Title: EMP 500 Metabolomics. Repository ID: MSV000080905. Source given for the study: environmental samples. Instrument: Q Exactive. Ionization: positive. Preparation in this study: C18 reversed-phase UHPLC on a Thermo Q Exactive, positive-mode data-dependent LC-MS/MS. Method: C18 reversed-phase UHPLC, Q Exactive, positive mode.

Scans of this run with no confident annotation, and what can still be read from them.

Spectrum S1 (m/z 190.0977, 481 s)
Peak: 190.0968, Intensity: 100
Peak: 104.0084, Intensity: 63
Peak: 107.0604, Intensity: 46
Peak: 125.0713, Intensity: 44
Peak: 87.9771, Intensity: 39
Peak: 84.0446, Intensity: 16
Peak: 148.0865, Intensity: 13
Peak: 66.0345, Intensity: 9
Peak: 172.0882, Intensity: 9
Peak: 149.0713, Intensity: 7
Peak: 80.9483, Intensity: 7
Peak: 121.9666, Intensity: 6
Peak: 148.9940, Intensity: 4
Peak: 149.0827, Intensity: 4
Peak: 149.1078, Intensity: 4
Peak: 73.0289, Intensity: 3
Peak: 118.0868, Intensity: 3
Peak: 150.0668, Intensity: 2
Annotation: Neutral losses: H2O to 172.0882, C2H2O to 148.0865. Tentative composition C10H12N3O+. (p = 0.66).
Candidates for C10H11N3O [M+H]+, with the chance of each: Cc1cc(C)n2c(=O)cc(C)nc2n1 (in silico): 0.11; not listed: 0.89

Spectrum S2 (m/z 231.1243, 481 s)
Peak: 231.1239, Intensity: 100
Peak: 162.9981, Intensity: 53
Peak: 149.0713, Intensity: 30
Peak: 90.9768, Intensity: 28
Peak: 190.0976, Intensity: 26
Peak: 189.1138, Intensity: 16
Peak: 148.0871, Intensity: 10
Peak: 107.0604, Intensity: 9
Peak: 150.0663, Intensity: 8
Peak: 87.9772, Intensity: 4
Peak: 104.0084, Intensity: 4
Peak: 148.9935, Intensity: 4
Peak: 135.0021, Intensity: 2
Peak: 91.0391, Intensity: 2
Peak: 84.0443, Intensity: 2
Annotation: Neutral losses: C2H2O to 189.1138. Composition C12H15N4O+; not identified further. This scan alone may not settle the call. (p = 0.97)

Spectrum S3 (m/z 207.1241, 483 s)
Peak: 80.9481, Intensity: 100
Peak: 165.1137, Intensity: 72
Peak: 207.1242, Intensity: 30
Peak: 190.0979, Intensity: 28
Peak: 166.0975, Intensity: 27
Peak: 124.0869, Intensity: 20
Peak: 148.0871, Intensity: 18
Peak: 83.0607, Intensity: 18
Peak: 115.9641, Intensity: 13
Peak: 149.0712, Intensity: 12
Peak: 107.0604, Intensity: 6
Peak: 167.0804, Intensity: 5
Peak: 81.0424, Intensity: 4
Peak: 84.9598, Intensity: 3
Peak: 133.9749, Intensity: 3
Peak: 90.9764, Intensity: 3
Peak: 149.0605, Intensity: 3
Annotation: Neutral losses: NH3 to 190.0979, C2H2O to 165.1137. Composition C10H15N4O+; not identified further. (p = 1.00)

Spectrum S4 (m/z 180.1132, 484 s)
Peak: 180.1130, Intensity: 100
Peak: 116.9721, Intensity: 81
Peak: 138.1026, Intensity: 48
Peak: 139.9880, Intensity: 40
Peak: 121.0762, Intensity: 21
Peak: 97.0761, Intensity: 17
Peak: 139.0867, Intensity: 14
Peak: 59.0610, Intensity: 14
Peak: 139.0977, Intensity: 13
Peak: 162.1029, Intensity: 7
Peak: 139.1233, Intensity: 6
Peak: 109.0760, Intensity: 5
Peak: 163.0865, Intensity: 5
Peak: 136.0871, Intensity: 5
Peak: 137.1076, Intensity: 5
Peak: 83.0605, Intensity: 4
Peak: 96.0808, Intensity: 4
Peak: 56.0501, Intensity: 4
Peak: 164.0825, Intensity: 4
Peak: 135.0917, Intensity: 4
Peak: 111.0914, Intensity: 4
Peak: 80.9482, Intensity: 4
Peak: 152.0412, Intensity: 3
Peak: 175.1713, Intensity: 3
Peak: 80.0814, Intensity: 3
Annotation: Neutral losses: C2H2O to 138.1026. C9H14N3O+; most likely C9H13N3O as [M+H]+. No structure assigned.

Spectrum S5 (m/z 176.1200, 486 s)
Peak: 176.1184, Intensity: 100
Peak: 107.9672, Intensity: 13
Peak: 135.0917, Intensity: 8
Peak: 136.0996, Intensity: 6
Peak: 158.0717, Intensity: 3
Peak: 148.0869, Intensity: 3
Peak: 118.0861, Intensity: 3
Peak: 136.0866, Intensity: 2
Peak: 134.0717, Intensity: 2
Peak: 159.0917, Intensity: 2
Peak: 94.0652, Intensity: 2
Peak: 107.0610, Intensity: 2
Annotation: Tentative composition C10H14N3+. (p = 0.89)

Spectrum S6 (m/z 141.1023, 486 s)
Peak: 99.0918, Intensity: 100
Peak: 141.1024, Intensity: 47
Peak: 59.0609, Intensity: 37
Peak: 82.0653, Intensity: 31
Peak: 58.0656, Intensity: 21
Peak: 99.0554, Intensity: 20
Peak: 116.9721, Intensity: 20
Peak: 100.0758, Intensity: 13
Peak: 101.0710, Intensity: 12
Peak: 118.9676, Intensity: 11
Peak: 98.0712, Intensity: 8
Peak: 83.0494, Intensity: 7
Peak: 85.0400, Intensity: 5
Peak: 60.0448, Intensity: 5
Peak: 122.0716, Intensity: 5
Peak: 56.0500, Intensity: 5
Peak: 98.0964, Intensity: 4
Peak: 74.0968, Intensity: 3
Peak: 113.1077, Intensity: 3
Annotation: Neutral losses: C2H2O to 99.0918, C3H6 to 99.0554. C7H13N2O+; most likely C7H12N2O as [M+H]+. No structure assigned. (p = 0.82)

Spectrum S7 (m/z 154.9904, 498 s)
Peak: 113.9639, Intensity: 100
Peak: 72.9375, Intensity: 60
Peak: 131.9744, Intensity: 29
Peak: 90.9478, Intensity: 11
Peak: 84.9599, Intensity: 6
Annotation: Reads as inorganic or metal-containing ion. (p = 0.80)

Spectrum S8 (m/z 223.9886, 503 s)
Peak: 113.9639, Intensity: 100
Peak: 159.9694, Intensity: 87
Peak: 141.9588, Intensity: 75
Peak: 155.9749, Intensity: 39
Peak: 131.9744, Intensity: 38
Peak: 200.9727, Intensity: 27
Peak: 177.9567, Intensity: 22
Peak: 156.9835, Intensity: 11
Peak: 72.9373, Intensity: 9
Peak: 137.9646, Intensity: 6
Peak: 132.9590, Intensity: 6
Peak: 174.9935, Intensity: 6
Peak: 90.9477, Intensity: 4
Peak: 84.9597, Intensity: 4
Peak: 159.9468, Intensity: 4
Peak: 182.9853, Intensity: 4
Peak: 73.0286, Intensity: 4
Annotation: Reads as inorganic or metal-containing ion. (p = 0.80)

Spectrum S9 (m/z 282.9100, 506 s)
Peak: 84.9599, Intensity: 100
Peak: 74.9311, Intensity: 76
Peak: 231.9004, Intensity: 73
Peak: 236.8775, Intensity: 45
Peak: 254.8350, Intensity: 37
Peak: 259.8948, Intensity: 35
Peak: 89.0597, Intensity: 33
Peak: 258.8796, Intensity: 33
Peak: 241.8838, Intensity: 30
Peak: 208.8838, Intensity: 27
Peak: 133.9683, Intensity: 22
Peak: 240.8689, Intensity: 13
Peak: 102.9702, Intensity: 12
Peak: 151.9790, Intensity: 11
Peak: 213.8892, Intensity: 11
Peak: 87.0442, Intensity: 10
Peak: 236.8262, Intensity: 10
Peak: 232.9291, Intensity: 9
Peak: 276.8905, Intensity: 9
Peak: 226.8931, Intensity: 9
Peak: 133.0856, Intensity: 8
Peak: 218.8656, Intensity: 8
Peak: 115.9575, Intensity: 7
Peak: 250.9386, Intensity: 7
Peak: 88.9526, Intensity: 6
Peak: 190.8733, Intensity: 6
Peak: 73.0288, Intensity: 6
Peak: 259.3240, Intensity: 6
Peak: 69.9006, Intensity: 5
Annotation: Reads as inorganic or metal-containing ion. (p = 0.80)

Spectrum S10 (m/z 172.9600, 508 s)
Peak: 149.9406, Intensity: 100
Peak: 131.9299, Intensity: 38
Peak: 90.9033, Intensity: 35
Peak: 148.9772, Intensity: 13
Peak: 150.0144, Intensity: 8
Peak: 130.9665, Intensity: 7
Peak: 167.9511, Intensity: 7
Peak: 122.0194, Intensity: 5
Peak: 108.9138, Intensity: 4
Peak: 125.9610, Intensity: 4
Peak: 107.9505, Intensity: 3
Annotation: Reads as inorganic or metal-containing ion. (p = 0.80)

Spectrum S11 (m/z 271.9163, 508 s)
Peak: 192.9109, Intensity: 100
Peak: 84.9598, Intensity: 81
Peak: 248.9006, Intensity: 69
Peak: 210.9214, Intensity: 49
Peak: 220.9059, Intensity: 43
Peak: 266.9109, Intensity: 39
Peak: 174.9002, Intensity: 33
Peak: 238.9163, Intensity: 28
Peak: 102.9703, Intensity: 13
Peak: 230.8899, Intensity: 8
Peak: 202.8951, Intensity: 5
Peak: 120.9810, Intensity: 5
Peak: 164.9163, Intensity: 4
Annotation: Reads as inorganic or metal-containing ion. (p = 0.80)

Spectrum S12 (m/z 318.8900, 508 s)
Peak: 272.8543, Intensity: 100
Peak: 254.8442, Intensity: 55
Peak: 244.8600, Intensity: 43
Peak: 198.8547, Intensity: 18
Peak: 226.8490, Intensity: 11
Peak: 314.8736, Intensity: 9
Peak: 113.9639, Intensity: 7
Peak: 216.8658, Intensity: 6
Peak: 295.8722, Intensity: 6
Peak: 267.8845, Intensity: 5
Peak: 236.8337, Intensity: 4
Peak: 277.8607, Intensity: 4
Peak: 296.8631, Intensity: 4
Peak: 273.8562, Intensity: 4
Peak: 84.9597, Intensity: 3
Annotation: Reads as inorganic or metal-containing ion. (p = 0.80)

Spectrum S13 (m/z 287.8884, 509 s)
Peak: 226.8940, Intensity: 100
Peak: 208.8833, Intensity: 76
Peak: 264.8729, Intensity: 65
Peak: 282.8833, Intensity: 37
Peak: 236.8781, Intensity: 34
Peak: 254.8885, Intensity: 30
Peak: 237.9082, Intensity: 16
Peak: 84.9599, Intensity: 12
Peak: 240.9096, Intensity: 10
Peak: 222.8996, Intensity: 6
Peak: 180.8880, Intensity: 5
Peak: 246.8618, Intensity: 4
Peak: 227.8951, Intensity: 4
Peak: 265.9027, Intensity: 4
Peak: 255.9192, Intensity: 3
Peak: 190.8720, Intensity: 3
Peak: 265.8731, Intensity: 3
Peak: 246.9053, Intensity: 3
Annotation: Reads as inorganic or metal-containing ion. (p = 0.80)

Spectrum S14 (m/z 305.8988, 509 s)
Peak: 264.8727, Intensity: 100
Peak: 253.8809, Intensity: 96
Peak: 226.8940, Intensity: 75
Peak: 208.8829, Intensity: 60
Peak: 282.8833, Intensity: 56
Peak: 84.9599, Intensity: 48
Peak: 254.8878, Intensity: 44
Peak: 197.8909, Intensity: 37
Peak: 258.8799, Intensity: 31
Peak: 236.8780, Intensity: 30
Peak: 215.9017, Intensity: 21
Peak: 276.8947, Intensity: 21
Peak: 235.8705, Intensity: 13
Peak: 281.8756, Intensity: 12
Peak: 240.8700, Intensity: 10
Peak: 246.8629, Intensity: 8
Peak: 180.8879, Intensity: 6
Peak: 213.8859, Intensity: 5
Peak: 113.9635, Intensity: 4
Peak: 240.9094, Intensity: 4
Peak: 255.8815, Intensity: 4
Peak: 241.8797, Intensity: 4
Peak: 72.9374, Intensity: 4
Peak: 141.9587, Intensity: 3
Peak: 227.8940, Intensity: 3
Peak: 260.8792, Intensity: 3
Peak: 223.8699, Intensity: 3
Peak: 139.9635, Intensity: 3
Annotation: Reads as inorganic or metal-containing ion. (p = 0.80)

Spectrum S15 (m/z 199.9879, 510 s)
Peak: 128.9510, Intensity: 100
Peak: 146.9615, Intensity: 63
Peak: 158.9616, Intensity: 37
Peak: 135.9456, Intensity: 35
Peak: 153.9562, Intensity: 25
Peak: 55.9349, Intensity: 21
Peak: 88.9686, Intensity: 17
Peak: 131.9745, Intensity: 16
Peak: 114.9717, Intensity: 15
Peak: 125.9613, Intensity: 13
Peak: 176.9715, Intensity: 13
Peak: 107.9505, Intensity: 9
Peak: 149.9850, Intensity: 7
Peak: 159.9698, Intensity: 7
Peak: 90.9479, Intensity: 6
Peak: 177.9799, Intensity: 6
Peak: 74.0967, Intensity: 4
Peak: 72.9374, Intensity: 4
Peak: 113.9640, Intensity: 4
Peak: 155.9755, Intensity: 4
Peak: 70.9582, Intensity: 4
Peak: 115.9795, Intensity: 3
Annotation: Reads as inorganic or metal-containing ion. (p = 0.80)

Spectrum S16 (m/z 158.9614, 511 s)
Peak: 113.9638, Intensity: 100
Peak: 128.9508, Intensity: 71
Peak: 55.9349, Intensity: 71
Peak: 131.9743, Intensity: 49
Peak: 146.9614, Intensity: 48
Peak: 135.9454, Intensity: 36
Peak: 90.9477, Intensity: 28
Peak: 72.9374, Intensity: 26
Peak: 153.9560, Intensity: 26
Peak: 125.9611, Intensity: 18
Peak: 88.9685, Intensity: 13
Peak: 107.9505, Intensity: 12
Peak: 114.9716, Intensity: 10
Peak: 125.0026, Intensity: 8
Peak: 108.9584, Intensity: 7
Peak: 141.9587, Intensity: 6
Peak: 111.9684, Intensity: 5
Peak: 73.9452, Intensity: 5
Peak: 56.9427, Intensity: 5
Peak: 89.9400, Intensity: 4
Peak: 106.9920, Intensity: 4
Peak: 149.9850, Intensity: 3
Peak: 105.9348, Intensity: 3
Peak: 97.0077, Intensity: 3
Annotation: Reads as inorganic or metal-containing ion. (p = 0.80)
